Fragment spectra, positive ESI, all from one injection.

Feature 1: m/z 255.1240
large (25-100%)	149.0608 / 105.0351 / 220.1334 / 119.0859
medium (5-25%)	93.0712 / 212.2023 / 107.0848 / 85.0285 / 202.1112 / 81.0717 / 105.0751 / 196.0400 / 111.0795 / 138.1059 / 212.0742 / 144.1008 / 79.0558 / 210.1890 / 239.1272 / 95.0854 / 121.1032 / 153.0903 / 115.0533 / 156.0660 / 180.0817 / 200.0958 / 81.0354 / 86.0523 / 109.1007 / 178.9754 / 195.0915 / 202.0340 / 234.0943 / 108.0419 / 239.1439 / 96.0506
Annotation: Best ion formula, uncertain: C13H19O5+. This spectrum alone may not be enough to confirm it. tR 3.2 min.

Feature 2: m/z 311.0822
large (25-100%)	311.0827 [precursor] / 156.0778 [C6H10N3O2+ (*Nc1cc(OC)nc(OC)n1)] / 156.0124 [C6H6NO2S+ (*S(=O)(=O)c1ccc(N)cc1)]
medium (5-25%)	108.0448 [C6H6NO+] / 92.0496 [C6H6N+ (*c1ccc(N)cc1)] / 245.1048 [C12H13N4O2+] / 218.0245 [C6H8N3O4S+ (*S(=O)(=O)Nc1cc(OC)nc(OC)n1)]
small (0-5%)	154.0621 [C6H8N3O2+ (*Nc1cc(OC)nc(OC)n1)] / 173.0596 / 155.0690 / 141.0537 / 157.0800 / 157.0146 / 127.0496 / 309.2279 / 93.0557 / 230.0804 / 80.0492 / 109.0479 / 236.0348 / 246.1071
Annotation: Likely Sulfadimethoxine, COc1cc(NS(=O)(=O)c2ccc(N)cc2)nc(OC)n1 (C12H14N4O4S, [M+H]+). Class: Benzene and substituted derivatives. tR 3.2 min.
Chance of each structure for C12H14N4O4S [M+H]+: 0.79 Sulfadimethoxine, COc1cc(NS(=O)(=O)c2ccc(N)cc2)nc(OC)n1 | 0.09 sulphamoprine, COc1cc(OC)nc(NS(=O)(=O)c2ccc(N)cc2)n1 | 0.05 Sulfadoxine, COc1ncnc(NS(=O)(=O)c2ccc(N)cc2)c1OC | 0.07 none of these

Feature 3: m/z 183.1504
large (25-100%)	156.1395 [C9H18NO+] / 183.1486 [precursor]
medium (5-25%)	106.0361 / 105.0350 / 157.1405 / 85.0648 [C5H9O+] / 123.0789 / 100.0733 / 91.0332 / 172.0872 / 158.0850 / 99.0456 / 151.0726 / 127.0825 / 124.0463 / 179.0788 / 83.0868 [C6H11+] / 165.0907 / 97.9338 / 114.9580 / 135.0556 / 141.9661 / 122.0965 [C8H12N+] / 93.0716 / 107.9003 / 143.0299 / 113.9618
small (0-5%)	86.0973 [C5H12N+] / 131.9647 / 159.9702 / 139.1017 / 165.1302 / 174.9735 / 148.9745 / 155.0501 / 115.0055
Annotation: Best ion formula, uncertain: C10H19N2O+. tR 3.2 min.

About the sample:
Organism: Homo sapiens
Acquired on: maXis
Extract: ethanol extraction
Recent antibiotic use: <1 month
Material: stool
Dataset: CMI - UVA Fecal Metabolomics 10.11.2018
Accession: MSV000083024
